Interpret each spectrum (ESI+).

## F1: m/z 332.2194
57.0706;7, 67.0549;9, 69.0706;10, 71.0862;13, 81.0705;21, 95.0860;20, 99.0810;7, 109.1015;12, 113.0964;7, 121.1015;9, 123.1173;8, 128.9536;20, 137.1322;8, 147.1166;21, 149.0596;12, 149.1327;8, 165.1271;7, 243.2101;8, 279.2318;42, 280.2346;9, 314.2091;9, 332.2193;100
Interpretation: Losses from the precursor: H2O to 314.2091. Ion formula probably C18H31NNaO3+. A better scan would help confirm this. Estimated probability 0.81. Elutes at 281 s.

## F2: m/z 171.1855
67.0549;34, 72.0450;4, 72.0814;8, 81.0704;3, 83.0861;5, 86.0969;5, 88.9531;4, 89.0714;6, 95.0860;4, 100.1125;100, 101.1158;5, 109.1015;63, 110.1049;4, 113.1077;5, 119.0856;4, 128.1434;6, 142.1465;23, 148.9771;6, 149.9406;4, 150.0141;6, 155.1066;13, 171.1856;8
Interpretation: Likely formula C10H22N2 ([M+H]+, ion C10H23N2+). Estimated probability 0.84. Elutes at 282 s.

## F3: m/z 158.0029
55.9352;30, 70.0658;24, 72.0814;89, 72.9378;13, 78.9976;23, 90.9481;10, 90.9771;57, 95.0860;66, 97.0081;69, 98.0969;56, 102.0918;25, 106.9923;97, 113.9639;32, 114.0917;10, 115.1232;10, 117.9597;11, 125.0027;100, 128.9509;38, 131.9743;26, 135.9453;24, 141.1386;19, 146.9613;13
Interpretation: Not annotated. Elutes at 285 s.

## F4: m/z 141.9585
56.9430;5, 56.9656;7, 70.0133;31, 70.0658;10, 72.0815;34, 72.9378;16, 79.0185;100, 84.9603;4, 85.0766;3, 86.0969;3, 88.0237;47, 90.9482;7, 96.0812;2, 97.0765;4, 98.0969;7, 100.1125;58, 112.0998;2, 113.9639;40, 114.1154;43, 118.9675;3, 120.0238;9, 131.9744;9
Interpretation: Reads as iron adduct ion (FeC3H4NO2+). A better scan would help confirm this. Estimated probability 0.93. Elutes at 287 s.

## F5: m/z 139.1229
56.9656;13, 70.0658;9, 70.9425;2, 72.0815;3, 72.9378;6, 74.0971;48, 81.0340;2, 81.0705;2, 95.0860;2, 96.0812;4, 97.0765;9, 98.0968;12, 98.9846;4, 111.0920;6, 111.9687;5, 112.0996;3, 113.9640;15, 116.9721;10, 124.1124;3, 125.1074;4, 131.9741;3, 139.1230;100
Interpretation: Losses from the precursor: C2H4 to 111.0920, C3H6 to 97.0765. Ion formula probably C8H15N2+. This spectrum alone may not be enough to confirm it. Estimated probability 0.73. Elutes at 288 s.

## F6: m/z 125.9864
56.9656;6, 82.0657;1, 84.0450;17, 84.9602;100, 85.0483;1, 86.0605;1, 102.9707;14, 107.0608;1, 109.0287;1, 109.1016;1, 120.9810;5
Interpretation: Reads as calcium adduct ion (CaC3H4NO2+). Estimated probability 0.65. Elutes at 289 s.

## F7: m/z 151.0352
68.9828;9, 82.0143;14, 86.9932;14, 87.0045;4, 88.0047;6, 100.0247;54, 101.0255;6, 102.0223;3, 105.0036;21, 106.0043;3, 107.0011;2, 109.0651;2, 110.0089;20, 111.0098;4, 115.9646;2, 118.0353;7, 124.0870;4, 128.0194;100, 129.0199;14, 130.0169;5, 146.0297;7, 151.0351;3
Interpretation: Reads as magnesium adduct ion (MgC5H7N2O2+). Estimated probability 0.79. Elutes at 290 s.

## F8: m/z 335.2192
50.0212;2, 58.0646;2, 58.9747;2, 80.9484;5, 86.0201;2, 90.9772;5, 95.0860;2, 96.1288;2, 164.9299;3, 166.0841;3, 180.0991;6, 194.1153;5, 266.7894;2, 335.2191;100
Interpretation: Ion formula C18H32NaO4+; adduct and structure open. This ion alone may not settle the call. Elutes at 290 s.

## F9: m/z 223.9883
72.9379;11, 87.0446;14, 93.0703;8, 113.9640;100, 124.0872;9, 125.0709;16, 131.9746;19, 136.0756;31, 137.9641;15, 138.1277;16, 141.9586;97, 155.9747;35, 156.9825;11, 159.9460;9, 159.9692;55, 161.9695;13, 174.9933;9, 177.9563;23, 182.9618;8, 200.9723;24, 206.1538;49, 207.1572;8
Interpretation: Likely inorganic or metal-containing ion. Estimated probability 0.80. Elutes at 290 s.

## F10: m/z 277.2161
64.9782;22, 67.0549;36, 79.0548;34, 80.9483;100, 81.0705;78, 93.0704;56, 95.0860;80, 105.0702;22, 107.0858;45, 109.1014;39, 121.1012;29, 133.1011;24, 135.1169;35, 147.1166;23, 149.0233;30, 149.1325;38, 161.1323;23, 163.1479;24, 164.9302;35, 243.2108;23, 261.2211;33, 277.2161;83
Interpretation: Ion formula C18H29O2+; adduct and structure open. May be an in-source fragment. Estimated probability 1.00. Elutes at 290 s.

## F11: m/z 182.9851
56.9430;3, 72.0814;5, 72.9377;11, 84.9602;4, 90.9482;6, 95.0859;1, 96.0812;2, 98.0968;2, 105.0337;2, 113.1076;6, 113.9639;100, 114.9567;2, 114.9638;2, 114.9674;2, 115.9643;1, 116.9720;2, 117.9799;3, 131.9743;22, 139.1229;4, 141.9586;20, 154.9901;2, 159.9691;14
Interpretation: Likely inorganic or metal-containing ion. Estimated probability 0.80. Elutes at 292 s.

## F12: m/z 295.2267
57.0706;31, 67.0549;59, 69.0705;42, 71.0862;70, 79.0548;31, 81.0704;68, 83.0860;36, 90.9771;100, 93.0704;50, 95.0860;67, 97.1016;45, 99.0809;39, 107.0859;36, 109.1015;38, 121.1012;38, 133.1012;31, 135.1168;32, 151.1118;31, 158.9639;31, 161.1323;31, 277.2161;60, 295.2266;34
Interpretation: Losses from the precursor: H2O to 277.2161. Likely formula C18H30O3 ([M+H]+, ion C18H31O3+). Estimated probability 0.84. Elutes at 293 s.

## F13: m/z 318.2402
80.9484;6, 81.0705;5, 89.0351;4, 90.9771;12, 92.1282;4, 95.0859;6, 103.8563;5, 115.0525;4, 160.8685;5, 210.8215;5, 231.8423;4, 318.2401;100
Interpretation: Ion formula C18H33NNaO2+; adduct and structure open. This ion alone may not settle the call. Elutes at 295 s.

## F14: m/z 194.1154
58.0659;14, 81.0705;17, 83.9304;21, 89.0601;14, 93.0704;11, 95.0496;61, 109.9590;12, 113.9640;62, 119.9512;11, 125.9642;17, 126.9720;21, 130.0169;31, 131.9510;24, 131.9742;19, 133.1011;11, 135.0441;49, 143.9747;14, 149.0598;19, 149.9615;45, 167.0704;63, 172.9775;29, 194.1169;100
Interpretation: Likely inorganic or metal-containing ion. A better scan would help confirm this. Estimated probability 0.78. Elutes at 296 s.

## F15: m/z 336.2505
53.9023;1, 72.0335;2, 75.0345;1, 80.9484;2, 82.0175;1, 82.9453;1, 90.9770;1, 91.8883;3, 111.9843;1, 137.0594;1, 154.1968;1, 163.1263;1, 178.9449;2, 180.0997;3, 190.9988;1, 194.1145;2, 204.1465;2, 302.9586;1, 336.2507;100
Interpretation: Ion formula probably C18H35NNaO3+. A better scan would help confirm this. Elutes at 296 s.

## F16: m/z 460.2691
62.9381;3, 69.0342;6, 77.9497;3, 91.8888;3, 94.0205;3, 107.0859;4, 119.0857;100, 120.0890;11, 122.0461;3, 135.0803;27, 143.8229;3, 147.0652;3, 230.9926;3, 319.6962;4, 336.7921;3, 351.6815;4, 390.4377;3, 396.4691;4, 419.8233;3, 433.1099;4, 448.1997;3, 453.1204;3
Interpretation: Low-mass fragments fit 135.0803 C9H11O+, 119.0857 C9H11+. Ranked ion formulas (unconfirmed): C26H38NO6+ 0.44. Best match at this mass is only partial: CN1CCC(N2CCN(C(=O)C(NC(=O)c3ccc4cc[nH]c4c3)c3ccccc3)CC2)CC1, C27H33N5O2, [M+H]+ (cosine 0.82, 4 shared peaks). Elutes at 297 s.

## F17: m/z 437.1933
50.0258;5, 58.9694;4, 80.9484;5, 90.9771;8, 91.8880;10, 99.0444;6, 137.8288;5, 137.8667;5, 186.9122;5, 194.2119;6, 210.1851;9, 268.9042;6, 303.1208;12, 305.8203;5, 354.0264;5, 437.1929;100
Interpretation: Ion formula probably C24H30NaO6+. A better scan would help confirm this. Elutes at 298 s.

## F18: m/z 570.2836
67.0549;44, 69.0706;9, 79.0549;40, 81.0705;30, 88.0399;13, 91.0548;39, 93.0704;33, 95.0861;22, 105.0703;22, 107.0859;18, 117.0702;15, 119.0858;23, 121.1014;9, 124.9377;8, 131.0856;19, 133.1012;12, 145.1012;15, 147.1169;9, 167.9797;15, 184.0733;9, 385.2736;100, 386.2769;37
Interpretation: Probably LPS 22:6, C28H44NO9P, as [M+H]+. Estimated probability 0.87. Elutes at 301 s.

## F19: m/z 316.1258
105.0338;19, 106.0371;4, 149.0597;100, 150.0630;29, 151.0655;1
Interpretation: Ion formula probably C18H19O5+. The selected precursor is its M+1 isotope peak. Estimated probability 0.84. Elutes at 302 s.

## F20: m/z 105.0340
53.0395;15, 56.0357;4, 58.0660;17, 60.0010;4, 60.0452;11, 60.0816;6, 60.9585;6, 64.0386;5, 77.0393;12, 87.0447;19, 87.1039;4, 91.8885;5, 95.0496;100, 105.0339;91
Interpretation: Losses from the precursor: CO to 77.0393. Ion formula probably C7H5O+. Elutes at 303 s.

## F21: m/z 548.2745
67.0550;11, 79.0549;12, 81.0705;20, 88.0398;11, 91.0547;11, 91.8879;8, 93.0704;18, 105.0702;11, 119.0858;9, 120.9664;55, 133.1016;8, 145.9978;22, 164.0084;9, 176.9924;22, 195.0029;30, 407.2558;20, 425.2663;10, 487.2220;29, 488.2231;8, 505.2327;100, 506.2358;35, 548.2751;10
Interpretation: Losses from the precursor: C2H8NO4P to 407.2558. Probably LPE 22:6, C27H44NO7P, as [M+Na]+. Estimated probability 0.75. Elutes at 305 s.

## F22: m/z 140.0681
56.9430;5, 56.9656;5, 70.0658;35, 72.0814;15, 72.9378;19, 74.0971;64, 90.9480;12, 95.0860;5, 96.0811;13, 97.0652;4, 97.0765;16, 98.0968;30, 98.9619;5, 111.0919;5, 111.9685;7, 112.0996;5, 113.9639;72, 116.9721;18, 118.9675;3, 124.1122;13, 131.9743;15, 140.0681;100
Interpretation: Low-mass fragments fit 72.0814 C4H10N+. Elutes at 307 s.

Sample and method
Sample origin: Homo sapiens
Instrument: Q Exactive
Study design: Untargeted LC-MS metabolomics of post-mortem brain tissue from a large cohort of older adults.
Material: brain tissue
Dataset: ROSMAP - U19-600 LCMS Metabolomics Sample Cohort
